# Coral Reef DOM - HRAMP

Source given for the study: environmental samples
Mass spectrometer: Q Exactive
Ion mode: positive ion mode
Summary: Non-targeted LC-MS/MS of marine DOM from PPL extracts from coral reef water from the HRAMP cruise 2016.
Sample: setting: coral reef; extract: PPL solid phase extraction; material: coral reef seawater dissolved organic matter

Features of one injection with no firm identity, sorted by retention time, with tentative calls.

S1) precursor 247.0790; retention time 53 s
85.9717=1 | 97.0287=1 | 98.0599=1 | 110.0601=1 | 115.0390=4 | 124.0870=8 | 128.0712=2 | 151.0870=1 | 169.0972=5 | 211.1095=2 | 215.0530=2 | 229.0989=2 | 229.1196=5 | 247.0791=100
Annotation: Low-mass fragments fit 151.0870 C8H11N2O+, 128.0712 C6H10NO2+, 124.0870 C6H10N3+, 110.0601 C6H8NO+, 98.0599 C5H8NO+, 97.0287 C5H5O2+. No formula scored well. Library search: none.

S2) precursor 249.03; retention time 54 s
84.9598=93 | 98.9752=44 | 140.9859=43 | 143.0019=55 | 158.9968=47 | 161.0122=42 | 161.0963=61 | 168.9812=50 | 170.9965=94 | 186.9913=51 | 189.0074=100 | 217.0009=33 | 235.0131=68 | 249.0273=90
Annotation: No formula scored well. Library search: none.

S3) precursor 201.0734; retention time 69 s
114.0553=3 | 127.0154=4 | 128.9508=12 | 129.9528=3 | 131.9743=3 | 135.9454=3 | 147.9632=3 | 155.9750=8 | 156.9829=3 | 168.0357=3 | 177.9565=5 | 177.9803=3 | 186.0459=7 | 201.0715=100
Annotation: No formula scored well. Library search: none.

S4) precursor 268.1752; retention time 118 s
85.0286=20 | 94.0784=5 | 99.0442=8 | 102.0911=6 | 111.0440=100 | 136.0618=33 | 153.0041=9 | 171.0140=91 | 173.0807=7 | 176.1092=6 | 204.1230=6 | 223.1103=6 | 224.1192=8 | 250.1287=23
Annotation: Low-mass fragments fit 136.0618 C5H6N5+, 102.0911 C5H12NO+. Commonly read as 136.0618 (protonated adenine), though other structures fit. No formula scored well. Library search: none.

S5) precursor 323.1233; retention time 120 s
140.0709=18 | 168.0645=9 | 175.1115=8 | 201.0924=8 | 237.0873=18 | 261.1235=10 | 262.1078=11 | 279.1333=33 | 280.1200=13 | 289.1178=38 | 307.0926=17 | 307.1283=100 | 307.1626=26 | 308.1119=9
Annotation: Low-mass fragments fit 140.0709 C7H10NO2+. No formula scored well. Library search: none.

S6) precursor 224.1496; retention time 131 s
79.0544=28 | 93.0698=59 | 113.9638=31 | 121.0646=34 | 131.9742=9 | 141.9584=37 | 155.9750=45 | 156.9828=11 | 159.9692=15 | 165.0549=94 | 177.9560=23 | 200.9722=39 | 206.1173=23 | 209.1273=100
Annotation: No formula scored well. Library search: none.

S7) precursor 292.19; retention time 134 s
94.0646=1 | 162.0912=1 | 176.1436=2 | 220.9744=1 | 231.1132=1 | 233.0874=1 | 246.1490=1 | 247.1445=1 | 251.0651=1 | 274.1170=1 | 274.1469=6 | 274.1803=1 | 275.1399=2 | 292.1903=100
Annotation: Low-mass fragments fit 94.0646 C6H8N+. No formula scored well. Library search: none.

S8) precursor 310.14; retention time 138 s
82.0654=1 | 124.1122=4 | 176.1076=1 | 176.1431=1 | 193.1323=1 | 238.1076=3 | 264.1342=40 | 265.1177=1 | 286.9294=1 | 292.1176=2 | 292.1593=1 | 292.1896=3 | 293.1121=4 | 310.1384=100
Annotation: Low-mass fragments fit 124.1122 C8H14N+. No formula scored well. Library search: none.

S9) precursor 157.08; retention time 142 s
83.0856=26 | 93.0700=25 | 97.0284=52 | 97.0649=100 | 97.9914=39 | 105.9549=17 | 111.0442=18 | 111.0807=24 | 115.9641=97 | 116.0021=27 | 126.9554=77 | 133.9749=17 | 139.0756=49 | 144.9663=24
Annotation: Low-mass fragments fit 93.0700 C7H9+, 83.0856 C6H11+. No formula scored well. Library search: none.

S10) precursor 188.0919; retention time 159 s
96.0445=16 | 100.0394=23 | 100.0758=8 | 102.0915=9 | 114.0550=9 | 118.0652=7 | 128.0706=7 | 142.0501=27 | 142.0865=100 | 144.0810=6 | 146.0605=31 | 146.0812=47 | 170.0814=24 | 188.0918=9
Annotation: Low-mass fragments fit 170.0814 C8H12NO3+, 146.0812 C6H12NO3+, 142.0865 C7H12NO2+, 142.0501 C6H8NO3+, 128.0706 C6H10NO2+, 114.0550 C5H8NO2+, 102.0915 C5H12NO+, 100.0758 C5H10NO+, 100.0394 C4H6NO2+, 96.0445 C5H6NO+. No formula scored well. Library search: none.

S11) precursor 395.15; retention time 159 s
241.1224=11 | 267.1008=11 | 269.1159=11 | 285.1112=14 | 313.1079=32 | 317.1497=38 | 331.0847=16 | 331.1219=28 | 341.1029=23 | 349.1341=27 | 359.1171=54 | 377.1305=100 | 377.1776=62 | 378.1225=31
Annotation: No formula scored well. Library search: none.

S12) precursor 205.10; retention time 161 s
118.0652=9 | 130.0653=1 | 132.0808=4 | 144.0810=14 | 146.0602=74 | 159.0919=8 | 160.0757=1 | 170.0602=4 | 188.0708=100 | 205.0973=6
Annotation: No formula scored well. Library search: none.

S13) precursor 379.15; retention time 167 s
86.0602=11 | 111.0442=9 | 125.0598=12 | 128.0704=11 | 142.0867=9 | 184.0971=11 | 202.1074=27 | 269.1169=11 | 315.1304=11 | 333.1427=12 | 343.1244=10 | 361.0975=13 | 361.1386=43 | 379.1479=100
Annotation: Low-mass fragments fit 142.0867 C7H12NO2+, 128.0704 C6H10NO2+, 125.0598 C7H9O2+, 111.0442 C6H7O2+, 86.0602 C4H8NO+. No formula scored well. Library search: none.

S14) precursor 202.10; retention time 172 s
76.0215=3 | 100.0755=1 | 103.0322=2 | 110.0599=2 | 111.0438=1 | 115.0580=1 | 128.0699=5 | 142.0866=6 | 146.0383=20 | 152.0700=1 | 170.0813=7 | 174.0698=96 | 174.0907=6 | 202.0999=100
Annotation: No formula scored well. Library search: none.

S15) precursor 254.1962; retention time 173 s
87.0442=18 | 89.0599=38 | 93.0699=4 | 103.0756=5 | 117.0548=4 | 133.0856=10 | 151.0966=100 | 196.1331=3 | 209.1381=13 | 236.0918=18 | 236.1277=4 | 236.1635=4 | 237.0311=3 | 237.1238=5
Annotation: Low-mass fragments fit 151.0966 C6H15O4+. No formula scored well. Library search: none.
